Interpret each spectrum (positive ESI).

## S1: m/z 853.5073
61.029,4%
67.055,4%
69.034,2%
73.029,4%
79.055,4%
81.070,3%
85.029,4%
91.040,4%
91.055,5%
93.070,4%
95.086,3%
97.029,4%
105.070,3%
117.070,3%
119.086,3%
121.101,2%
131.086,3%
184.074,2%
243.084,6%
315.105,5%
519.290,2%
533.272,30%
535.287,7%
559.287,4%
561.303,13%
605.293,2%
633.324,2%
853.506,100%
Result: Low-mass fragments fit 131.086 C10H11+, 121.101 C9H13+, 119.086 C9H11+, 117.070 C9H9+, 105.070 C8H9+, 97.029 C5H5O2+, 95.086 C7H11+, 93.070 C7H9+, 91.055 C7H7+, 91.040 C3H7O3+, 85.029 C4H5O2+, 81.070 C6H9+, 79.055 C6H7+, 73.029 C3H5O2+, 69.034 C4H5O+, 67.055 C5H7+, 61.029 C2H5O2+. Possible markers: 91.055 (benzyl or tropylium). Formula: undetermined. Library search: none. Retention time: 634 s.

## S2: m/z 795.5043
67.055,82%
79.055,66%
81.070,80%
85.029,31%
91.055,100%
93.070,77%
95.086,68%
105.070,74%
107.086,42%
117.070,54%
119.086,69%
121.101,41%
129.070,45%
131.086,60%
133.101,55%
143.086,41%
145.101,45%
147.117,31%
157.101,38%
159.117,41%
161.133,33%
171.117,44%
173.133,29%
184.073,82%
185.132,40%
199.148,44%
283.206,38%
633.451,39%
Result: Low-mass fragments fit 173.133 C13H17+, 159.117 C12H15+, 147.117 C11H15+, 145.101 C11H13+, 143.086 C11H11+, 133.101 C10H13+, 131.086 C10H11+, 129.070 C10H9+, 121.101 C9H13+, 119.086 C9H11+, 117.070 C9H9+, 107.086 C8H11+, 105.070 C8H9+, 95.086 C7H11+, 93.070 C7H9+, 91.055 C7H7+, 85.029 C4H5O2+, 81.070 C6H9+, 79.055 C6H7+, 67.055 C5H7+. Possible markers: 91.055 (benzyl or tropylium). Formula: undetermined. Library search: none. Retention time: 634 s.

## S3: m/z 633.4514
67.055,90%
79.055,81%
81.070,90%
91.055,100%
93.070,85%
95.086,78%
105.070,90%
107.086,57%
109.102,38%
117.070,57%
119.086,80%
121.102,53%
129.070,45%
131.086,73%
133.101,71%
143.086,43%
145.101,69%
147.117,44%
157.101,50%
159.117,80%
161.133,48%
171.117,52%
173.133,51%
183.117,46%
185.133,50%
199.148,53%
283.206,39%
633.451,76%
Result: Ranked ion formulas (unconfirmed): C41H61O5+ (score 0.77, explains 91%). If right, neutral C41H60O5, [M+H]+. Assuming C41H61O5+: peaks explained: 283.206 C20H27O+, 199.148 C15H19+, 185.133 C14H17+, 183.117 C14H15+, 173.133 C13H17+, 171.117 C13H15+, 161.133 C12H17+, 159.117 C12H15+, 157.101 C12H13+, 147.117 C11H15+, 145.101 C11H13+, 143.086 C11H11+, 133.101 C10H13+, 131.086 C10H11+, 129.070 C10H9+, 121.102 C9H13+, 119.086 C9H11+, 117.070 C9H9+, 109.102 C8H13+, 107.086 C8H11+, 105.070 C8H9+, 95.086 C7H11+, 93.070 C7H9+, 91.055 C7H7+, 81.070 C6H9+, 79.055 C6H7+, 67.055 C5H7+. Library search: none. Retention time: 634 s.

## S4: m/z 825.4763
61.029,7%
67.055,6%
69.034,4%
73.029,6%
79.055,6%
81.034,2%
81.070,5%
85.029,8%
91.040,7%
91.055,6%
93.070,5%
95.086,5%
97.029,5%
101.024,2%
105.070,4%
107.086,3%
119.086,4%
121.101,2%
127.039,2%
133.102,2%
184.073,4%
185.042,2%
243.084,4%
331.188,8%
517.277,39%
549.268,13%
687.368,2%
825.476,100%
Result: Low-mass fragments fit 133.102 C10H13+, 127.039 C6H7O3+, 119.086 C9H11+, 107.086 C8H11+, 105.070 C8H9+, 101.024 C4H5O3+, 97.029 C5H5O2+, 95.086 C7H11+, 93.070 C7H9+, 91.055 C7H7+, 91.040 C3H7O3+, 85.029 C4H5O2+, 81.070 C6H9+, 81.034 C5H5O+, 79.055 C6H7+, 73.029 C3H5O2+, 69.034 C4H5O+, 67.055 C5H7+, 61.029 C2H5O2+. Possible markers: 91.055 (benzyl or tropylium). Formula: undetermined. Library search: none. Retention time: 634 s.

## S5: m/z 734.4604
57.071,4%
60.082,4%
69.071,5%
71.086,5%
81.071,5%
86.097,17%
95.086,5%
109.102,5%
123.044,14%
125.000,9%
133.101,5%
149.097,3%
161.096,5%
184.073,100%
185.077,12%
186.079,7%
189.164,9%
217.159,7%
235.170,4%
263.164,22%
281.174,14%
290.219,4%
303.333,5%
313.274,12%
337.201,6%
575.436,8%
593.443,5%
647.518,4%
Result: Low-mass fragments fit 133.101 C10H13+, 123.044 C7H7O2+, 86.097 C5H12N+. Formula: undetermined. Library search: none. Retention time: 637 s.

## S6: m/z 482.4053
57.071,2%
89.060,100%
107.071,2%
130.086,3%
133.086,49%
177.112,12%
195.122,3%
239.149,2%
283.175,14% [C12H27O7+]
Result: Likely formula C25H52O7 ([M+NH4]+, ion C25H56NO7+). Likely class: Organooxygen compounds. Retention time: 638 s.
Ranked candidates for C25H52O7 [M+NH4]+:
0.27 CCCCCCCCCCCCCOCCOCCOCCOCCOCCOCCO
0.08 CCCCCCCCCCCC(C)OCCOCCOCCOCCOCCOCCO (in silico)
0.65 other

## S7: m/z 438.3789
57.071,3%
71.086,2%
89.060,100%
107.071,2%
133.086,51%
151.097,5% [C6H15O4+]
177.112,8%
195.123,4%
239.149,26% [C10H23O6+]
Result: Likely formula C23H48O6 ([M+NH4]+, ion C23H52NO6+). Likely class: Organooxygen compounds. Retention time: 639 s.
Ranked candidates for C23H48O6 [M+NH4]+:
0.20 2-[2-[2-[2-(2-tridecoxyethoxy)ethoxy]ethoxy]ethoxy]ethanol, CCCCCCCCCCCCCOCCOCCOCCOCCOCCO
0.11 CCCCCCCCCCCC(C)OCCOCCOCCOCCOCCO (in silico)
0.69 other

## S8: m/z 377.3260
57.071,4% [C4H9+]
71.086,4% [C5H11+]
85.102,2%
89.060,100%
107.071,8% [C4H11O3+]
130.086,2%
133.086,34%
151.097,5% [C6H15O4+]
177.113,4%
195.123,21% [C8H19O5+]
Result: Tentatively 2-[2-[2-(2-tridecoxyethoxy)ethoxy]ethoxy]ethanol, CCCCCCCCCCCCCOCCOCCOCCOCCO or a related isomer (C21H44O5, [M+H]+). Likely class: Organooxygen compounds. Retention time: 640 s.
Ranked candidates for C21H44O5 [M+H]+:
0.58 2-[2-[2-(2-tridecoxyethoxy)ethoxy]ethoxy]ethanol, CCCCCCCCCCCCCOCCOCCOCCOCCO
0.42 other

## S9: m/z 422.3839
57.071,9% [C4H9+]
74.097,17%
87.044,11% [C4H7O2+]
89.060,100%
90.063,7%
107.070,5% [C4H11O3+]
112.124,6%
133.086,41%
134.090,6%
151.097,6% [C6H15O4+]
195.122,35%
303.320,14%
335.085,5%
Result: Tentatively 2-[2-[2-(2-pentadecoxyethoxy)ethoxy]ethoxy]ethanol, CCCCCCCCCCCCCCCOCCOCCOCCOCCO or a related isomer (C23H48O5, [M+NH4]+). Likely class: Organooxygen compounds. Retention time: 641 s.
Ranked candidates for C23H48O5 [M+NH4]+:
0.50 2-[2-[2-(2-pentadecoxyethoxy)ethoxy]ethoxy]ethanol, CCCCCCCCCCCCCCCOCCOCCOCCOCCO
0.50 other

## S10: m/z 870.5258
71.074,4%
86.097,36% [C5H12N+]
146.982,11% [C2H5NaO4P+]
184.074,17%
347.218,2%
619.478,5%
659.467,2%
687.459,100% [C35H69NaO9P+]
743.454,2%
811.453,7% [C44H69NaO10P+ loss of C3H9N]
Result: Ion formula probably C47H78NNaO10P+. Another ion of the same compound would help confirm this. Retention time: 642 s.

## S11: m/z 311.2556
55.055,4% [C4H7+]
57.071,5% [C4H9+]
69.071,11% [C5H9+]
71.087,3% [C5H11+]
81.071,6% [C6H9+]
83.086,8% [C6H11+]
95.086,10% [C7H11+]
97.101,7% [C7H13+]
109.101,5% [C8H13+]
121.101,6% [C9H13+]
135.044,5%
161.097,10%
249.103,6%
251.100,6%
311.257,100% [C17H36NaO3+ precursor]
Result: Likely formula C17H36O3 ([M+Na]+, ion C17H36NaO3+). Another ion of the same compound would help confirm this. Retention time: 642 s.

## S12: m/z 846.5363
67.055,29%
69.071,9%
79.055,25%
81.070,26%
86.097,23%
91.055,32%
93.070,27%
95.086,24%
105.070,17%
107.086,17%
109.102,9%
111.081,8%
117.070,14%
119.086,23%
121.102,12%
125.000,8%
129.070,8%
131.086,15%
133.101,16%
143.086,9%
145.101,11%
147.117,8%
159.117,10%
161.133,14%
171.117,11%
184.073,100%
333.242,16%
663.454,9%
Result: Low-mass fragments fit 159.117 C12H15+, 143.086 C11H11+, 133.101 C10H13+, 129.070 C10H9+, 121.102 C9H13+, 119.086 C9H11+, 117.070 C9H9+, 111.081 C7H11O+, 109.102 C8H13+, 107.086 C8H11+, 105.070 C8H9+, 95.086 C7H11+, 93.070 C7H9+, 91.055 C7H7+, 86.097 C5H12N+, 81.070 C6H9+, 79.055 C6H7+, 67.055 C5H7+. Possible markers: 91.055 (benzyl or tropylium). Formula: undetermined. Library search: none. Retention time: 645 s.

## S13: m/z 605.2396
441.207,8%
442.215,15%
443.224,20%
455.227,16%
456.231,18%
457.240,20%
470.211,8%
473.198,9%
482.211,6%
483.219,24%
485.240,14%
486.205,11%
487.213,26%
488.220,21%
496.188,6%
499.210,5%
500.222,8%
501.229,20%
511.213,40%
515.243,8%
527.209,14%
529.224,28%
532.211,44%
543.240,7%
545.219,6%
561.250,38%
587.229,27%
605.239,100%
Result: Likely formula C35H32N4O6 ([M+H]+, ion C35H33N4O6+). Retention time: 645 s.

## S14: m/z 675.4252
67.055,17% [C5H7+]
81.070,7% [C6H9+]
93.070,8% [C7H9+]
95.050,6% [C6H7O+]
95.086,6% [C7H11+]
105.070,9% [C8H9+]
107.086,13% [C8H11+]
109.065,7% [C7H9O+]
109.102,100% [C8H13+]
119.086,12% [C9H11+]
121.101,12% [C9H13+]
131.086,7% [C10H11+]
133.102,9% [C10H13+]
135.081,9% [C9H11O+]
137.096,7% [C9H13O+]
143.086,7% [C11H11+]
145.101,13% [C11H13+]
149.096,29% [C10H13O+]
157.101,10% [C12H13+]
159.081,10% [C11H11O+]
159.117,9% [C12H15+]
161.096,7%
171.117,9% [C13H15+]
179.107,9% [C11H15O2+]
195.117,7% [C15H15+]
197.133,7% [C15H17+]
215.143,8% [C15H19O+]
216.866,9%
Result: Tentatively CC(=O)OC1CC(C)(C)C(=C=CC(=CC=CC(C)=CC=CC=C(C)C=CC=C(C)C(=O)CC23OC2(C)CC(O)CC3(C)C)CO)C(C)(O)C1 or a related isomer (C42H58O7, [M+H]+). Likely class: Prenol lipids. Retention time: 647 s.
Ranked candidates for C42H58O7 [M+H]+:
0.26 CC(=O)OC1CC(C)(C)C(=C=CC(=CC=CC(C)=CC=CC=C(C)C=CC=C(C)C(=O)CC23OC2(C)CC(O)CC3(C)C)CO)C(C)(O)C1
0.04 CC(=O)OC1CC(C)(C)C(=C2OC2C(C)=CC=CC(C)=CC=CC=C(C)C=CC=C(C)C(=O)CC23OC2(C)CC(O)CC3(C)C)C(C)(O)C1
0.70 other

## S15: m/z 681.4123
67.055,1% [C5H7+]
93.071,1% [C7H9+]
107.086,1% [C8H11+]
109.102,7% [C8H13+]
119.086,2% [C9H11+]
121.101,1% [C9H13+]
143.086,1% [C11H11+]
145.102,1% [C11H13+]
157.102,1% [C12H13+]
185.133,1% [C14H17+]
195.118,1% [C15H15+]
207.117,1% [C16H15+]
209.133,1% [C16H17+]
311.162,1%
375.229,1%
433.247,1%
435.250,2%
449.281,6%
467.293,6% [C31H40NaO2+]
509.303,5% [C33H42NaO3+]
511.296,1%
527.314,22% [C33H44NaO4+]
529.328,2%
589.352,4% [C35H50NaO6+ loss of C7H8]
603.381,20%
621.392,11%
663.403,8% [C42H56NaO5+ loss of H2O]
681.413,100% [C42H58NaO6+ precursor]
Result: Likely Fucoxanthin, CC(=O)OC1CC(C)(C)C(=C=CC(C)=CC=CC(C)=CC=CC=C(C)C=CC=C(C)C(=O)CC23OC2(C)CC(O)CC3(C)C)C(C)(O)C1 (C42H58O6, [M+Na]+). Likely class: Prenol lipids. Retention time: 647 s.
Ranked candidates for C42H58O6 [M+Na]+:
0.84 Fucoxanthin, CC(=O)OC1CC(C)(C)C(=C=CC(C)=CC=CC(C)=CC=CC=C(C)C=CC=C(C)C(=O)CC23OC2(C)CC(O)CC3(C)C)C(C)(O)C1
0.16 other

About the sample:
Organism: Desmarestia viridis
Mass spectrometer: Q Exactive HF
Preparation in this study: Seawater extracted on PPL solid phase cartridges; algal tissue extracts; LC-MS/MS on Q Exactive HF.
Setting: kelp forest site 2
Material: algal tissue extract
Study: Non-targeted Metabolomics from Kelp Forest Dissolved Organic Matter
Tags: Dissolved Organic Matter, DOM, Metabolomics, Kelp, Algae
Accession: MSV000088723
